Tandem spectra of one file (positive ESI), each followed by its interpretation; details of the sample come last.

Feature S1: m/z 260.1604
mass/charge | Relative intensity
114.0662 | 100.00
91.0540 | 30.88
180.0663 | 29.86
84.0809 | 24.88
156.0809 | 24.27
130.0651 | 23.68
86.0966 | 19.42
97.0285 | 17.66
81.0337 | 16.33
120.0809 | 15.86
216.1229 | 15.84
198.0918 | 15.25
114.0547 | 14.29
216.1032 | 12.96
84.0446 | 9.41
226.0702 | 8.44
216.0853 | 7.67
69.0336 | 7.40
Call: Ion C11H22N3O4+, likely [M+H]+ of C11H21N3O4; structure open. Likely class: Carboxylic acids and derivatives. A better scan would help confirm this. Observed at 0.5 min.
Peak formulas, by exact mass: 216.1229 = C10H18NO4+ (CH4N2 lost); 130.0651 = C9H8N+; 120.0809 = C8H10N+; 114.0662 = C4H8N3O+; 114.0547 = C5H8NO2+; 97.0285 = C5H5O2+; 91.0540 = C7H7+; 86.0966 = C5H12N+; 84.0809 = C5H10N+; 84.0446 = C4H6NO+; 81.0337 = C5H5O+; 69.0336 = C4H5O+

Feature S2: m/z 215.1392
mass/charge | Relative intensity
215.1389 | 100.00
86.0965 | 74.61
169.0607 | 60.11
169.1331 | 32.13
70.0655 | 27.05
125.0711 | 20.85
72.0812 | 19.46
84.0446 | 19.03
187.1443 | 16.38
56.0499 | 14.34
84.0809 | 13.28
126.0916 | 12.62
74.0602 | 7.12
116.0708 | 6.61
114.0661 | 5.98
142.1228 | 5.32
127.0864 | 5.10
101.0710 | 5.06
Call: Ion C10H19N2O3+, likely [M+H]+ of C10H18N2O3; structure open. Observed at 0.5 min.
Peak formulas, by exact mass: 215.1389 = C10H19N2O3+ (precursor); 187.1443 = C9H19N2O2+ (CO lost); 169.1331 = C9H17N2O+ (CH2O2 lost); 142.1228 = C8H16NO+ (C2H3NO2 lost); 127.0864 = C6H11N2O+ (C4H8O2 lost); 126.0916 = C7H12NO+ (C3H7NO2 lost); 125.0711 = C6H9N2O+ (C4H10O2 lost); 116.0708 = C5H10NO2+ (C5H9NO lost); 101.0710 = C4H9N2O+; 86.0965 = C5H12N+; 84.0809 = C5H10N+; 84.0446 = C4H6NO+; 74.0602 = C3H8NO+; 72.0812 = C4H10N+; 70.0655 = C4H8N+; 56.0499 = C3H6N+

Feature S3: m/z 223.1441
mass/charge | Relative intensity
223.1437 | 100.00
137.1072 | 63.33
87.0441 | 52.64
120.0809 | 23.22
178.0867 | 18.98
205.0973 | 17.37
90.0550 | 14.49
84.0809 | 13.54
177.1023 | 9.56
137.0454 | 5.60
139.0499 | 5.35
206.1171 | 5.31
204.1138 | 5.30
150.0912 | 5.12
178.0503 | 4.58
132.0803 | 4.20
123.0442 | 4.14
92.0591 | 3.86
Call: Best ion formula, uncertain: C12H19N2O2+. Observed at 0.6 min.
Peak formulas, by exact mass: 223.1437 = C12H19N2O2+ (precursor); 206.1171 = C12H16NO2+ (NH3 lost); 178.0867 = C10H12NO2+ (C2H7N lost); 177.1023 = C10H13N2O+ (C2H6O lost); 150.0912 = C9H12NO+ (C3H7NO lost); 139.0499 = C6H7N2O2+ (C6H12 lost); 137.1072 = C8H13N2+ (C4H6O2 lost); 132.0803 = C9H10N+ (C3H9NO2 lost); 123.0442 = C7H7O2+; 120.0809 = C8H10N+; 90.0550 = C3H8NO2+; 87.0441 = C4H7O2+; 84.0809 = C5H10N+

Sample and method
Sample origin: Mus musculus
Acquired on: Q Exactive
Study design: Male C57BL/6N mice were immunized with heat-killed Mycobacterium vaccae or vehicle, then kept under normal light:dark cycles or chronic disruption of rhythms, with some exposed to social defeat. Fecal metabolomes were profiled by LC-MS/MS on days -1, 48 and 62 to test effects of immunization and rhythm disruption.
Sample metadata: treatment: heat-killed Mycobacterium vaccae immunization (vs vehicle); latitude and longitude as deposited: 40.10 N, 107.25 W; material: feces; social defeat: SD; strain: C57BL/6N; setting: chronic disruption of rhythms; method: C18 reverse phase, positive mode, Q Exactive; time: day -1
Data set: ONR Primary - Stool
Accession: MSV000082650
